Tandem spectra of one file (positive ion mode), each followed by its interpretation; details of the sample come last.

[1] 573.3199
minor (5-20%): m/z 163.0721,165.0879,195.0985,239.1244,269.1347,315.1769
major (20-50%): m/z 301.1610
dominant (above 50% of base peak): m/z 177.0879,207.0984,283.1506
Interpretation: Best ion formula, uncertain: C36H45O6+. Another ion of the same compound would help confirm this. Some main peaks are unassigned, so the spectrum may be mixed. Retention time: 252 s.

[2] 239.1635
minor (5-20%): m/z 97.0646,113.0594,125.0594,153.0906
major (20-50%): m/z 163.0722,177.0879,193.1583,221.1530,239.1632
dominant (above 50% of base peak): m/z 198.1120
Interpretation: Best ion formula, uncertain: C14H23O3+. Some main peaks are unassigned, so the spectrum may be mixed. Retention time: 262 s.

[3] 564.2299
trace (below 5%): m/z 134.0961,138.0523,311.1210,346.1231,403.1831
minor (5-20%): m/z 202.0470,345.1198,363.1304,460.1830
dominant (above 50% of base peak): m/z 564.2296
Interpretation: Likely formula C28H35N3O8 ([M+Na]+, ion C28H35N3NaO8+). Retention time: 250 s.
Peak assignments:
- 134.0961 C9H12N+
- 138.0523 C5H9NNaO2+
- 202.0470 C9H9NNaO3+
- 311.1210 C12H20N2NaO6+
- 345.1198 C19H18N2NaO3+
- 363.1304 C19H20N2NaO4+
- 403.1831 C19H28N2NaO6+
- 460.1830 C24H27N3NaO5+
- 564.2296 C28H35N3NaO8+ (precursor)

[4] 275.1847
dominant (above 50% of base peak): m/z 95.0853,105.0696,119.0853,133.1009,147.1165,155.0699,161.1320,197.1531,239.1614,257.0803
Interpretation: Best ion formula, uncertain: C14H27O5+. Retention time: 260 s.
Peak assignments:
- 95.0853 C7H11+
- 105.0696 C8H9+
- 119.0853 C9H11+
- 133.1009 C10H13+
- 147.1165 C11H15+
- 161.1320 C12H17+
- 197.1531 C12H21O2+

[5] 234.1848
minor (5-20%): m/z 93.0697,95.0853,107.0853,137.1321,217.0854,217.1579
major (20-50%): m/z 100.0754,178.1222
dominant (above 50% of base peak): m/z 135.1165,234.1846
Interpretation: Likely formula C15H23NO ([M+H]+, ion C15H24NO+). Retention time: 255 s.
Peak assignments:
- 93.0697 C7H9+
- 95.0853 C7H11+
- 100.0754 C5H10NO+
- 107.0853 C8H11+
- 135.1165 C10H15+
- 137.1321 C10H17+
- 178.1222 C11H16NO+
- 217.1579 C15H21O+
- 234.1846 C15H24NO+ (precursor)

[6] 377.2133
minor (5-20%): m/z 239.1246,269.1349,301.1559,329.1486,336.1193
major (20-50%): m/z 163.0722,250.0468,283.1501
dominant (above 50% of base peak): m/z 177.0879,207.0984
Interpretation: Likely COCN(CO)c1nc(N(COC)COC)nc(N(COC)COC)n1 (C14H28N6O6, [M+H]+). A better scan would help confirm this. Retention time: 252 s.
Candidates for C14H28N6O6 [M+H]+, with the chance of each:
- COCN(CO)c1nc(N(COC)COC)nc(N(COC)COC)n1: 72%
- none of these: 28%
Peak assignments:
- 163.0722 C6H7N6+
- 177.0879 C7H9N6+
- 207.0984 C8H11N6O+
- 283.1501 C11H19N6O3+

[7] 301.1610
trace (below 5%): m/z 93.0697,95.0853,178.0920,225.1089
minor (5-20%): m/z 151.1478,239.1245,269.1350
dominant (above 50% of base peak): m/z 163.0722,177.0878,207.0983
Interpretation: Likely formula C11H20N6O4 ([M+H]+, ion C11H21N6O4+). Retention time: 262 s.
Candidates, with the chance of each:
- COCNc1nc(N(CO)COC)nc(N(CO)COC)n1 as [M+H-H2O]+: 18%
- COCNc1nc(NC(C)=O)nc(N(COC)COC)n1 as [M+H]+: 7%
- COCN(CO)c1nc(NCO)nc(N(COC)COC)n1 as [M+H-H2O]+: 6%
- COCNc1nc(N(C)COC)nc(N(C=O)COC)n1 as [M+H]+: 4%
- none of these: 65%
Peak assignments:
- 95.0853 C7H11+
- 163.0722 C6H7N6+
- 207.0983 C8H11N6O+
- 225.1089 C8H13N6O2+
- 239.1245 C9H15N6O2+
- 269.1350 C10H17N6O3+

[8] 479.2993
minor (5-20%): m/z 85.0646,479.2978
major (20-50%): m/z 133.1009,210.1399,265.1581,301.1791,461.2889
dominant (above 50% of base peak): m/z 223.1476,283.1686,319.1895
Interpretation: Likely formula C27H42O7 ([M+H]+, ion C27H43O7+). Retention time: 243 s.
Peak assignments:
- 85.0646 C5H9O+
- 133.1009 C10H13+
- 210.1399 C16H18+•
- 223.1476 C17H19+
- 301.1791 C19H25O3+
- 319.1895 C19H27O4+
- 461.2889 C27H41O6+
- 479.2978 C27H43O7+ (precursor)

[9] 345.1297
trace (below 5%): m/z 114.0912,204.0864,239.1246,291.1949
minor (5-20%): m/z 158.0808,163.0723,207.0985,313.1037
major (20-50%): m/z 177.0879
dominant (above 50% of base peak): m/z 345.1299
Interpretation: Likely formula C17H22O6 ([M+Na]+, ion C17H22NaO6+). Retention time: 250 s.
Peak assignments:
- 163.0723 C8H12NaO2+
- 177.0879 C9H14NaO2+
- 207.0985 C10H16NaO3+
- 313.1037 C16H18NaO5+
- 345.1299 C17H22NaO6+ (precursor)

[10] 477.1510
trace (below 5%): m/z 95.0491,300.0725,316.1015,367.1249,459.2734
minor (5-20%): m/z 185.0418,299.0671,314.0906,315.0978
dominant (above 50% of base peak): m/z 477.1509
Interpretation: Likely formula C25H26O8 ([M+Na]+, ion C25H26NaO8+). Retention time: 245 s.
Candidates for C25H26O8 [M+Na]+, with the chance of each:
- Methyl-terfestatin A, COc1c(OC2OC(CO)C(O)C(O)C2O)c(-c2ccccc2)cc(O)c1-c1ccccc1: 24%
- COc1cc(-c2ccccc2)c(OC2OC(CO)C(O)C(O)C2O)c(O)c1-c1ccccc1: 4%
- none of these: 72%
Peak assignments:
- 95.0491 C6H7O+
- 185.0418 C6H10NaO5+
- 299.0671 C18H12NaO3+
- 314.0906 C19H15NaO3+•
- 315.0978 C19H16NaO3+
- 477.1509 C25H26NaO8+ (precursor)

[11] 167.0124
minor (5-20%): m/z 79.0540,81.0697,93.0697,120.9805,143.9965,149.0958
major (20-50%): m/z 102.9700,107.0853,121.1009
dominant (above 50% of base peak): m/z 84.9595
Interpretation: Probably not a sample metabolite as such: calcium adduct ion, CaC5H7N2O2+. A better scan would help confirm this. Retention time: 256 s.

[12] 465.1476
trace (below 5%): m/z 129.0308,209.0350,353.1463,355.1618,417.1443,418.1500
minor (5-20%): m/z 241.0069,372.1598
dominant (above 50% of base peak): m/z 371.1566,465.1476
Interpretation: Tentatively Bilain B, CSC1C(=O)N(C)C(Cc2ccc(OCC(O)C(C)(C)O)cc2)(SC)C(=O)N1C or a related isomer (C20H30N2O5S2, [M+Na]+). Retention time: 250 s.
Candidates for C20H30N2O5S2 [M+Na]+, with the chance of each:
- Bilain B, CSC1C(=O)N(C)C(Cc2ccc(OCC(O)C(C)(C)O)cc2)(SC)C(=O)N1C: 24%
- none of these: 76%

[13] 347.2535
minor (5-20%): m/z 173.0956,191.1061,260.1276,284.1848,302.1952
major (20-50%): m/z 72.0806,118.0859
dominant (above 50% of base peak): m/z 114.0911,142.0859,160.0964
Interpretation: Likely formula C17H31NO5 ([M+NH4]+, ion C17H35N2O5+). Retention time: 257 s.
Peak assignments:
- 72.0806 C4H10N+
- 114.0911 C6H12NO+
- 118.0859 C5H12NO2+
- 142.0859 C7H12NO2+
- 160.0964 C7H14NO3+
- 173.0956 C12H13O+
- 284.1848 C15H26NO4+
- 302.1952 C15H28NO5+

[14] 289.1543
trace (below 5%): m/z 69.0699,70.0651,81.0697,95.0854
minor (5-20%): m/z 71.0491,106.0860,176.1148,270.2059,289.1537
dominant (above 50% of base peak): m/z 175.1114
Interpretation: Likely formula C16H20N2O3 ([M+H]+, ion C16H21N2O3+). Retention time: 242 s.
Peak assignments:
- 69.0699 C5H9+
- 70.0651 C4H8N+
- 71.0491 C4H7O+
- 81.0697 C6H9+
- 95.0854 C7H11+
- 106.0860 C4H12NO2+
- 175.1114 C12H15O+
- 289.1537 C16H21N2O3+ (precursor)

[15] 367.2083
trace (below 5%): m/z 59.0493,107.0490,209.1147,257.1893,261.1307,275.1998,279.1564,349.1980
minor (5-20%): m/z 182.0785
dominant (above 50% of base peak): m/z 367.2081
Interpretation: Best ion formula, uncertain: C18H32NaO6+. Retention time: 248 s.
Peak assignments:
- 59.0493 C3H7O+
- 107.0490 C7H7O+
- 209.1147 C10H18NaO3+
- 261.1307 C10H22NaO6+
- 275.1998 C18H27O2+
- 279.1564 C14H24NaO4+
- 349.1980 C18H30NaO5+
- 367.2081 C18H32NaO6+ (precursor)

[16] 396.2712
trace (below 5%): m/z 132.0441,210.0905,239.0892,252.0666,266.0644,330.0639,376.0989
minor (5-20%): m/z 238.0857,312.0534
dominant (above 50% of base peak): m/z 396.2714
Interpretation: Ion formula C20H39NNaO5+; adduct and structure open. Another ion of the same compound would help confirm this. Retention time: 248 s.

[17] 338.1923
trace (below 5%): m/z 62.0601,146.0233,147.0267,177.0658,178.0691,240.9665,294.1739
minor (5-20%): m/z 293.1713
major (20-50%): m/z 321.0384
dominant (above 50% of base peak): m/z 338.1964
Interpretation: Neutral losses: CH3NO to 293.1713. By mass alone: 62.0601 C2H8NO+. No confident formula. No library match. Retention time: 251 s.

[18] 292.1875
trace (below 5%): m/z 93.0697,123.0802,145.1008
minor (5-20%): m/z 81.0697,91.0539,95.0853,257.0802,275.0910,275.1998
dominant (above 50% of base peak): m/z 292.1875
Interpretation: Likely formula C15H27NO3 ([M+Na]+, ion C15H27NNaO3+). Another ion of the same compound would help confirm this. Retention time: 256 s.
Peak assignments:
- 81.0697 C6H9+
- 91.0539 C7H7+
- 93.0697 C7H9+
- 95.0853 C7H11+
- 123.0802 C8H11O+
- 145.1008 C11H13+
- 292.1875 C15H27NNaO3+ (precursor)

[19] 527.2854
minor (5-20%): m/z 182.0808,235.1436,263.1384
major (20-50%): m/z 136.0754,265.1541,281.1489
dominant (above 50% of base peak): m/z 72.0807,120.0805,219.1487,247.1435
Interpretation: Tentatively Bilaid B, CC(C)C(NC(=O)C(N)Cc1ccccc1)C(=O)NC(C(=O)NC(Cc1ccc(O)cc1)C(=O)O)C(C)C or a related isomer (C28H38N4O6, [M+H]+). Class: Carboxylic acids and derivatives. Retention time: 244 s.
Candidates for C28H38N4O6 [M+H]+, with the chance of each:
- Bilaid B, CC(C)C(NC(=O)C(N)Cc1ccccc1)C(=O)NC(C(=O)NC(Cc1ccc(O)cc1)C(=O)O)C(C)C: 63%
- none of these: 37%
Peak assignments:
- 72.0807 C4H10N+
- 120.0805 C8H10N+
- 136.0754 C8H10NO+
- 182.0808 C9H12NO3+
- 219.1487 C13H19N2O+
- 235.1436 C13H19N2O2+
- 247.1435 C14H19N2O2+
- 263.1384 C14H19N2O3+
- 265.1541 C14H21N2O3+
- 281.1489 C14H21N2O4+

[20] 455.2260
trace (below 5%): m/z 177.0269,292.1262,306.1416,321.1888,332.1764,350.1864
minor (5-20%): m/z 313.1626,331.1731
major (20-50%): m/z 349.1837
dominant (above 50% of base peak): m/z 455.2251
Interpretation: Tentatively CC(C)CC1NC(=O)C(C)N(C)C(=O)CNC(=O)C(C(O)c2ccccc2)N(C)C1=O or a related isomer (C22H32N4O5, [M+Na]+). Retention time: 249 s.
Candidates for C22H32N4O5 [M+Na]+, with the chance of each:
- CC(C)CC1NC(=O)C(C)N(C)C(=O)CNC(=O)C(C(O)c2ccccc2)N(C)C1=O: 51%
- none of these: 49%
Peak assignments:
- 292.1262 C12H19N3NaO4+
- 306.1416 C13H21N3NaO4+
- 313.1626 C15H22N4NaO2+
- 321.1888 C14H26N4NaO3+
- 331.1731 C15H24N4NaO3+
- 349.1837 C15H26N4NaO4+
- 455.2251 C22H32N4NaO5+ (precursor)

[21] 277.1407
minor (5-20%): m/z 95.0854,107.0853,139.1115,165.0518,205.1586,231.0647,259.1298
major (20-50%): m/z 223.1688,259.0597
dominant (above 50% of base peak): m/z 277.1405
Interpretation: Ion formula C14H22NaO4+; adduct and structure open. Another ion of the same compound would help confirm this. Retention time: 244 s.
Peak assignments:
- 95.0854 C7H11+
- 107.0853 C8H11+
- 139.1115 C9H15O+
- 165.0518 C7H10NaO3+
- 259.1298 C14H20NaO3+
- 277.1405 C14H22NaO4+ (precursor)

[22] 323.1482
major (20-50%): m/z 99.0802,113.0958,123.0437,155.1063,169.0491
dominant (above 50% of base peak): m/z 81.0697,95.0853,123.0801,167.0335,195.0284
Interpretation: Tentatively COC1CCCC(C)OC(=O)Cc2cc(O)cc(O)c2C(=O)C1 (C17H22O6, [M+H]+). Retention time: 250 s.
Candidates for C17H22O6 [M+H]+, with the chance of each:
- COC1CCCC(C)OC(=O)Cc2cc(O)cc(O)c2C(=O)C1: 58%
- COC1CCC(=O)c2c(O)cc(O)cc2CC(=O)OC(C)CC1: 5%
- none of these: 37%
Peak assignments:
- 81.0697 C6H9+
- 95.0853 C7H11+
- 99.0802 C6H11O+
- 113.0958 C7H13O+
- 123.0437 C7H7O2+
- 123.0801 C8H11O+
- 155.1063 C9H15O2+
- 167.0335 C8H7O4+
- 169.0491 C8H9O4+
- 195.0284 C9H7O5+

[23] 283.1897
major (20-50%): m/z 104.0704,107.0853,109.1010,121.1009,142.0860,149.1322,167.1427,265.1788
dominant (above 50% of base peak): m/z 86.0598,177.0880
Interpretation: Likely formula C16H26O4 ([M+H]+, ion C16H27O4+). Retention time: 246 s.
Peak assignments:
- 107.0853 C8H11+
- 109.1010 C8H13+
- 121.1009 C9H13+
- 149.1322 C11H17+
- 167.1427 C11H19O+
- 265.1788 C16H25O3+

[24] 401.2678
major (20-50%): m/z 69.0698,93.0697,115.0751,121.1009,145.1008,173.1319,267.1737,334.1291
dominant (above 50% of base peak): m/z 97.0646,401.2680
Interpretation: Likely formula C25H36O4 ([M+H]+, ion C25H37O4+). Retention time: 257 s.
Candidates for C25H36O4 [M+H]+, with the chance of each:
- Neocyclocitrinol C, CC(=CC(O)C(C)O)C1CCC2C3=CC(=O)C4CC(=CCC(O)C4)C3CCC12C: 11%
- Cyclocitrinol, CC(O)C=CC(C)(O)C1CCC2C3=CC(=O)C4CC(=CCC(O)C4)C3CCC21C: 11%
- Isocyclocitrinol B, CC=CC(O)C(C)(O)C1CCC2C3=CC(=O)C4CC(=CCC(O)C4)C3CCC21C: 7%
- none of these: 71%
Peak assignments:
- 69.0698 C5H9+
- 93.0697 C7H9+
- 97.0646 C6H9O+
- 115.0751 C6H11O2+
- 121.1009 C9H13+
- 145.1008 C11H13+
- 173.1319 C13H17+
- 267.1737 C19H23O+
- 401.2680 C25H37O4+ (precursor)

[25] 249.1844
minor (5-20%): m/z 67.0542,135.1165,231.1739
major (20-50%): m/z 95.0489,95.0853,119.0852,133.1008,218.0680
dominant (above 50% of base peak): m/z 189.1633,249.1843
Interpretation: Likely formula C16H24O2 ([M+H]+, ion C16H25O2+). Retention time: 258 s.
Peak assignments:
- 67.0542 C5H7+
- 95.0489 C6H7O+
- 95.0853 C7H11+
- 119.0852 C9H11+
- 133.1008 C10H13+
- 135.1165 C10H15+
- 189.1633 C14H21+
- 231.1739 C16H23O+
- 249.1843 C16H25O2+ (precursor)

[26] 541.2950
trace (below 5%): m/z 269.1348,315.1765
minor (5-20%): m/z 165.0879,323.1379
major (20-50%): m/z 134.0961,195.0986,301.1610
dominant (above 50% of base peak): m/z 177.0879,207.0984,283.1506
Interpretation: Best ion formula, uncertain: C26H46NaO10+. A better scan would help confirm this. Retention time: 253 s.
Peak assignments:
- 165.0879 C8H14NaO2+
- 177.0879 C9H14NaO2+
- 195.0986 C9H16NaO3+
- 207.0984 C10H16NaO3+
- 269.1348 C12H22NaO5+
- 283.1506 C13H24NaO5+
- 301.1610 C13H26NaO6+
- 315.1765 C14H28NaO6+

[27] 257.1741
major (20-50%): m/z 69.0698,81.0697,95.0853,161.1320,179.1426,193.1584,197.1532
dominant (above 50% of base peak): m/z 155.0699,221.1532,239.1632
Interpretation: Neutral losses: H2O to 239.1632, 2 H2O to 221.1532, C2H4O2 to 197.1532, CH2O2 + H2O to 193.1584. By mass alone: 155.0699 C8H11O3+, 95.0853 C7H11+, 81.0697 C6H9+, 69.0698 C5H9+. No confident formula. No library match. Retention time: 260 s.

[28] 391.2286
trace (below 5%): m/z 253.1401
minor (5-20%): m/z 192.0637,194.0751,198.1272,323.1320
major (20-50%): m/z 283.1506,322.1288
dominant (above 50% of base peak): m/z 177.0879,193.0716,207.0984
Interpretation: Likely Hexa(methoxymethyl)melamine, COCN(COC)c1nc(N(COC)COC)nc(N(COC)COC)n1 (C15H30N6O6, [M+H]+). Retention time: 262 s.
Candidates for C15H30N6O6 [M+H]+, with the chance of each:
- Hexa(methoxymethyl)melamine, COCN(COC)c1nc(N(COC)COC)nc(N(COC)COC)n1: 86%
- none of these: 14%
Peak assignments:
- 177.0879 C7H9N6+
- 193.0716 C8H9N4O2+
- 207.0984 C8H11N6O+

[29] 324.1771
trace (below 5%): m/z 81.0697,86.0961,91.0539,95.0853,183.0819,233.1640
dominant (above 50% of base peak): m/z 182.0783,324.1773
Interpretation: Best ion formula, uncertain: C15H27NNaO5+. Retention time: 255 s.
Candidates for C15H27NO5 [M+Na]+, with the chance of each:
- COCC1(C(=O)O)CCN(C(=O)C(C)OCCC(C)C)C1: 12%
- none of these: 88%
Peak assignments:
- 182.0783 C7H13NNaO3+
- 324.1773 C15H27NNaO5+ (precursor)

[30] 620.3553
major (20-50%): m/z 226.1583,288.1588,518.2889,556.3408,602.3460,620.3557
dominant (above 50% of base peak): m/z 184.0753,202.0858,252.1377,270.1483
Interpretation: Neutral losses: H2O to 602.3460, CH2O2 + H2O to 556.3408. Tentative formulas, best first: C37H50NO7+ 0.51. Under C37H50NO7+: peaks explained: 602.3460 C37H48NO6+, 556.3408 C36H46NO4+, 518.2889 C32H40NO5+, 288.1588 C17H22NO3+, 270.1483 C17H20NO2+, 252.1377 C17H18NO+, 226.1583 C16H20N+, 202.0858 C12H12NO2+, 184.0753 C12H10NO+. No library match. Retention time: 263 s.

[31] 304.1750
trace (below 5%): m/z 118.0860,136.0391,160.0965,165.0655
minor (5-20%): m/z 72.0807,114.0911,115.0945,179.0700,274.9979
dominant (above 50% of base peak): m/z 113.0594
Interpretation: Best ion formula, uncertain: C14H26NO6+. Retention time: 259 s.
Candidates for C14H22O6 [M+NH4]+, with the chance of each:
- C=C(C)C(=O)OCCOCCOCCOC(=O)C(=C)C: 30%
- none of these: 70%
Peak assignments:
- 72.0807 C4H10N+
- 113.0594 C6H9O2+
- 114.0911 C6H12NO+
- 118.0860 C5H12NO2+
- 136.0391 C7H6NO2+
- 160.0965 C7H14NO3+

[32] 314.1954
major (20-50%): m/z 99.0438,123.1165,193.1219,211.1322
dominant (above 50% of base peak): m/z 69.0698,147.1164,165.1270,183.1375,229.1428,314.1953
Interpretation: Best ion formula, uncertain: C16H28NO5+. A better scan would help confirm this. Retention time: 253 s.
Peak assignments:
- 69.0698 C5H9+
- 99.0438 C5H7O2+
- 123.1165 C9H15+
- 147.1164 C11H15+
- 165.1270 C11H17O+
- 183.1375 C11H19O2+
- 193.1219 C12H17O2+
- 211.1322 C12H19O3+
- 229.1428 C12H21O4+
- 314.1953 C16H28NO5+ (precursor)

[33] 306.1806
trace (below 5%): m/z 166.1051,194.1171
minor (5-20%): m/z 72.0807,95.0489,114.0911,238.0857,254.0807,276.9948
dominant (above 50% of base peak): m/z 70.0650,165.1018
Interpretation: Best ion formula, uncertain: C16H24N3O3+. Retention time: 246 s.
Peak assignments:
- 70.0650 C4H8N+
- 72.0807 C4H10N+
- 95.0489 C6H7O+
- 114.0911 C6H12NO+
- 165.1018 C9H13N2O+
- 194.1171 C11H16NO2+

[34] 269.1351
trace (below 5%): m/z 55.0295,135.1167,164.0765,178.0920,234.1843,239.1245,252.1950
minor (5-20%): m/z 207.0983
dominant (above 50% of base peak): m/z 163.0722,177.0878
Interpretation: No confident formula. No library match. Retention time: 262 s.

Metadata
Source given for the study: Alternaria
Instrument: Q Exactive
Material: fungal culture extract
Method: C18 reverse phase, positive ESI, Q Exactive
Time: 3 weeks
Extract: ethyl acetate
Study: Chemical and Genetic Fungal Diversity
Repository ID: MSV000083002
